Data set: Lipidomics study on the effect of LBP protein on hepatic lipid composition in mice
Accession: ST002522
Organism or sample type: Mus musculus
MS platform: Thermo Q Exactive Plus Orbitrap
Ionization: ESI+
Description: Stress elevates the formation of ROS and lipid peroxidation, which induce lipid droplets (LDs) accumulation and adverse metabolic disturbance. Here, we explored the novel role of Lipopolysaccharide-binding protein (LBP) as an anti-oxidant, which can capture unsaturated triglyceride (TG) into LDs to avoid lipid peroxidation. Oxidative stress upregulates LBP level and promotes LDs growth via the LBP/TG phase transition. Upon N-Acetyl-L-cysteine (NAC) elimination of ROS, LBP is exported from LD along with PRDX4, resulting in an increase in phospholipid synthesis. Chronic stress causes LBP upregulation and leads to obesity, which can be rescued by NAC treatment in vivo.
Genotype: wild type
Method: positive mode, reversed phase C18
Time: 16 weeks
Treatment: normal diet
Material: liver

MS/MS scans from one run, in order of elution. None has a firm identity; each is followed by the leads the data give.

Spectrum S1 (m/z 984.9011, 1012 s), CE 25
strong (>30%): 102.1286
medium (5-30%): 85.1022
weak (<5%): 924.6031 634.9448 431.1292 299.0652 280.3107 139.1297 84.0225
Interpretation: Tentative composition C63H118NO6+. Confidence 0.72.
Peaks:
  85.1022 C6H13+

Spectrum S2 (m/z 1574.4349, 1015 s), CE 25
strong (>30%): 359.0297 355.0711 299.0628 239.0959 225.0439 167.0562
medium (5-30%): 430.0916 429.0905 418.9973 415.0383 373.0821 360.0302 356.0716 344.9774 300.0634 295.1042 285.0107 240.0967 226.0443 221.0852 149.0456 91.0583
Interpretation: Reads as siloxane background ion. Confidence 0.95.

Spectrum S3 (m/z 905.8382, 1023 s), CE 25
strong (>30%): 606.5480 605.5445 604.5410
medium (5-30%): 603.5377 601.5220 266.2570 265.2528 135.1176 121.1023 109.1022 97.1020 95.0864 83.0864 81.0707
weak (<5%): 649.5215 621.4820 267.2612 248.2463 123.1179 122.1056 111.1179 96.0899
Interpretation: Composition C57H110NO6+; not identified further. Likely class: Glycerolipids. The selected precursor is its M+1 isotope peak. Confidence 0.98.

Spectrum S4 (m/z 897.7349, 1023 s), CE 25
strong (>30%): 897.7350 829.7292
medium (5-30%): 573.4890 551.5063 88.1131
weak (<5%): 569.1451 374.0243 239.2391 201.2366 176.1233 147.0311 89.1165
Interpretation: Composition C55H102KO6+; not identified further. Another ion of the same compound would help confirm this.

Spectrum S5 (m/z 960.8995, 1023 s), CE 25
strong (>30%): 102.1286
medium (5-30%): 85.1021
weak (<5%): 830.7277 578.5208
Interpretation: Tentative composition C61H118NO6+. Confidence 0.82.
Peaks:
  85.1021 C6H13+

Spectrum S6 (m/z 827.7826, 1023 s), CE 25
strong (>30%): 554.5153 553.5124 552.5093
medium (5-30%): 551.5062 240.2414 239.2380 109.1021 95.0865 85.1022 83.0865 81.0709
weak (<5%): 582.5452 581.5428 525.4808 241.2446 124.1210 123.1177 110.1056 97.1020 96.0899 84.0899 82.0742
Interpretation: Small ions: 109.1021 C8H13+, 95.0865 C7H11+, 85.1022 C6H13+, 83.0865 C6H11+, 81.0709 C6H9+. No confident formula. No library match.

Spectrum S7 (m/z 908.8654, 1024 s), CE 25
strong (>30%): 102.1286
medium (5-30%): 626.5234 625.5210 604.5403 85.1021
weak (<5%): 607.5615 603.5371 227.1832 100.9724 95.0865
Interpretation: Tentative composition C57H114NO6+. Confidence 0.66. The spectrum may be mixed.
Peaks:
  85.1021 C6H13+

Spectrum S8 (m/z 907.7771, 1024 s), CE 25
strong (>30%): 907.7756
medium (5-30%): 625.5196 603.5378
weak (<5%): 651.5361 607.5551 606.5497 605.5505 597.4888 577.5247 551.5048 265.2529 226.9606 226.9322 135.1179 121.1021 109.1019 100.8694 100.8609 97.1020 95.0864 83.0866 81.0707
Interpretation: Composition C57H104NaO6+; not identified further.

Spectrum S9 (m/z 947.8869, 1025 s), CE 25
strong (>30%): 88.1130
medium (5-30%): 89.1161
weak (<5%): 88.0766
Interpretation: Tentative composition C60H116NO6+. Likely class: Glycerolipids. The selected precursor is its M+1 isotope peak. Confidence 0.82.

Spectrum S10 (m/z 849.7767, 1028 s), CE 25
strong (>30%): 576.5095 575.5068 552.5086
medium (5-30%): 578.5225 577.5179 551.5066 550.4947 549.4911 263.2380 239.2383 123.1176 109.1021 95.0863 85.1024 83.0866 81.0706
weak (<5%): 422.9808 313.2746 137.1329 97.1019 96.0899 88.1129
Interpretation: Composition C53H102NO6+; not identified further. The selected precursor is its M+1 isotope peak.

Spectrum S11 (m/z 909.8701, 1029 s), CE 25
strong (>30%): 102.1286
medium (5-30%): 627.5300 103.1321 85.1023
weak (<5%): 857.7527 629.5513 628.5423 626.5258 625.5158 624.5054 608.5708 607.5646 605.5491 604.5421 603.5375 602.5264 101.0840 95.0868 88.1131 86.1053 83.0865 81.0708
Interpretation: Tentative composition C57H114NO6+. The selected precursor is its M+1 isotope peak. Confidence 0.86.

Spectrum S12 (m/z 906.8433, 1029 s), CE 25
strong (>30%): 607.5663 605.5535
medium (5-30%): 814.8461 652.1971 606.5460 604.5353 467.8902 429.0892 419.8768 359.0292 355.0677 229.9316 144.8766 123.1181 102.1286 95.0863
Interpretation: Tentative composition C57H110NO6+.

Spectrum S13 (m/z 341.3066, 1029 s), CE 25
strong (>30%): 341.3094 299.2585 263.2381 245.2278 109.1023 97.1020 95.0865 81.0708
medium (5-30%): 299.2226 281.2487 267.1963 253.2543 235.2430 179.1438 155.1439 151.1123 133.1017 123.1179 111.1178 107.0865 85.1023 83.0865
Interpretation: Composition C21H41O3+; not identified further. May be an in-source fragment. Confidence 0.99.
Peaks:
  341.3094 precursor
  253.2543 C17H33O+ (C4H8O2 lost)
  245.2278 C18H29+ (C3H12O3 lost)
  179.1438 C12H19O+
  155.1439 C10H19O+
  151.1123 C10H15O+
  133.1017 C10H13+
  123.1179 C9H15+
  111.1178 C8H15+
  109.1023 C8H13+
  107.0865 C8H11+
  97.1020 C7H13+
  95.0865 C7H11+
  85.1023 C6H13+
  83.0865 C6H11+
  81.0708 C6H9+

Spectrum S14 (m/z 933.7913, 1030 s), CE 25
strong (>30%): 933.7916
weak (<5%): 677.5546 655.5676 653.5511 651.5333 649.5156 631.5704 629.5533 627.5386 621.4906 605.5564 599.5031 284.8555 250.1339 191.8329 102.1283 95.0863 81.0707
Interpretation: Tentative composition C59H106NaO6+. Confidence 0.68.
Peaks:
  933.7916 precursor
  677.5546 C43H74NaO4+
  655.5676 C41H76NaO4+
  653.5511 C41H74NaO4+
  629.5533 C39H74NaO4+
  621.4906 C39H66NaO4+
  605.5564 C39H73O4+
  95.0863 C7H11+
  81.0707 C6H9+

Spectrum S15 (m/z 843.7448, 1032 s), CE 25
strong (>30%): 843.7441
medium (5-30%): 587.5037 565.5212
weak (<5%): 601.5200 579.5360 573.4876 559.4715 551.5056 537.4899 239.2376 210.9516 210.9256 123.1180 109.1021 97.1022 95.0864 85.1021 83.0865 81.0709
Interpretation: Composition C52H100NaO6+; not identified further. Likely class: Glycerolipids. Confidence 0.99.
Peaks:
  843.7441 precursor
  601.5200 C37H70NaO4+
  579.5360 C35H72NaO4+
  565.5212 C34H70NaO4+
  551.5056 C33H68NaO4+
  537.4899 C32H66NaO4+
  123.1180 C9H15+
  109.1021 C8H13+
  97.1022 C7H13+
  95.0864 C7H11+
  85.1021 C6H13+
  83.0865 C6H11+
  81.0709 C6H9+

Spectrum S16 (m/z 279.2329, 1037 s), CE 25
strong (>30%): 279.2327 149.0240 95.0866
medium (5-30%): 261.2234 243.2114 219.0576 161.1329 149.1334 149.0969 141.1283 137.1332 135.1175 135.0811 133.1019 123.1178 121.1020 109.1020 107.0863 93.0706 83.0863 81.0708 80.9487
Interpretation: Composition C18H31O2+; not identified further. Likely class: Fatty Acyls. Confidence 1.00. The spectrum may be mixed.
Peaks:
  279.2327 precursor
  261.2234 C18H29O+ (H2O lost)
  161.1329 C12H17+
  149.1334 C11H17+
  149.0969 C10H13O+
  141.1283 C9H17O+
  137.1332 C10H17+
  135.1175 C10H15+
  135.0811 C9H11O+
  133.1019 C10H13+
  123.1178 C9H15+
  121.1020 C9H13+
  109.1020 C8H13+
  107.0863 C8H11+
  95.0866 C7H11+
  93.0706 C7H9+
  83.0863 C6H11+
  81.0708 C6H9+

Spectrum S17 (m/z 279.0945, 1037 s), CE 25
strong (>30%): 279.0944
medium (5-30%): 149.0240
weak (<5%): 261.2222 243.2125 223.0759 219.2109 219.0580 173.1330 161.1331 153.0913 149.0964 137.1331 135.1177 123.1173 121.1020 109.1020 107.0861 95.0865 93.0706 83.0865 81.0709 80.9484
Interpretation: Tentative composition C18H16OP+. The spectrum may be mixed.

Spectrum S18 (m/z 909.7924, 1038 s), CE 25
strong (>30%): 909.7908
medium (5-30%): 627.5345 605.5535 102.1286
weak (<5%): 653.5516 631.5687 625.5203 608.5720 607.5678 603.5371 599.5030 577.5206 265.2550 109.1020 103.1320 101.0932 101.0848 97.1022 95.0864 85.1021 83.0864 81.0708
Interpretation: Composition C57H106NaO6+; not identified further. Another ion of the same compound would help confirm this. The spectrum may be mixed.

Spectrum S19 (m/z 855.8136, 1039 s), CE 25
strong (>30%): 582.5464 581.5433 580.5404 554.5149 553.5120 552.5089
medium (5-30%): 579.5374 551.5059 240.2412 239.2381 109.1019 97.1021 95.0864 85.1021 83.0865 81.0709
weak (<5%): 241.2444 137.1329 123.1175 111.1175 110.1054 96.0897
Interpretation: Tentative composition C52H107N2O6+. Another ion of the same compound would help confirm this.

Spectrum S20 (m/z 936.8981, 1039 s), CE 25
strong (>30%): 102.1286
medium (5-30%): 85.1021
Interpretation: Composition C59H118NO6+; not identified further. Confidence 0.99.
Peaks:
  85.1021 C6H13+

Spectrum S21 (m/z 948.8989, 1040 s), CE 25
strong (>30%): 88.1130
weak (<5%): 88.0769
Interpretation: Tentative composition C60H118NO6+. Confidence 0.82.

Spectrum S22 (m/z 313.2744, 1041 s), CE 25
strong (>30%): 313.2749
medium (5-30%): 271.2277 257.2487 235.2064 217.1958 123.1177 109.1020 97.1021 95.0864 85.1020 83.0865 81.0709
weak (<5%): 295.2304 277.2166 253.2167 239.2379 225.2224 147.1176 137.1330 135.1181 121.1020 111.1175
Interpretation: Composition C19H37O3+; not identified further. Confidence 0.99.
Peaks:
  313.2749 precursor
  257.2487 C16H33O2+ (C3H4O lost)
  225.2224 C15H29O+ (C4H8O2 lost)
  147.1176 C11H15+
  137.1330 C10H17+
  135.1181 C10H15+
  123.1177 C9H15+
  121.1020 C9H13+
  111.1175 C8H15+
  109.1020 C8H13+
  97.1021 C7H13+
  95.0864 C7H11+
  85.1020 C6H13+
  83.0865 C6H11+
  81.0709 C6H9+
